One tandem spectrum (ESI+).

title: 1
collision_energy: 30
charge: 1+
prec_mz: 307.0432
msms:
  - [72.9425, 54]
  - [76.0223, 263]
  - [84.0453, 59, "C4H6NO+"]
  - [130.0508, 148, "C5H8NO3+ loss of C5H4KN3O2"]
  - [137.0460, 55, "C5H5N4O+ loss of C5H7KO4"]
  - [162.0216, 165]
  - [174.0393, 1000, "C4H6N4O4+•"]
  - [175.0016, 95, "C5H4KN4O+ loss of C5H8O4"]
  - [179.0491, 197]
  - [217.8237, 41]
  - [233.0593, 88]
  - [254.9303, 42]
Annotation: Likely Inosine, O=c1nc[nH]c2c1ncn2C1OC(CO)C(O)C1O (C10H12N4O5, [M+K]+). Class: Purine nucleosides. Another ion of the same compound would help confirm this. Estimated probability 0.84. Retention 178 s.

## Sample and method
Organism: Homo sapiens
Instrument: Agilent 6545 QTOF
This injection: material: breast cancer cells; genotype: control (empty vector); strain: MDA-MB-231; extract: 80% methanol; chromatography: Reversed phase; Agilent InfityLab Poroshell 120 SB-C18 (100 x 2.1mm, 2.7um)
Project: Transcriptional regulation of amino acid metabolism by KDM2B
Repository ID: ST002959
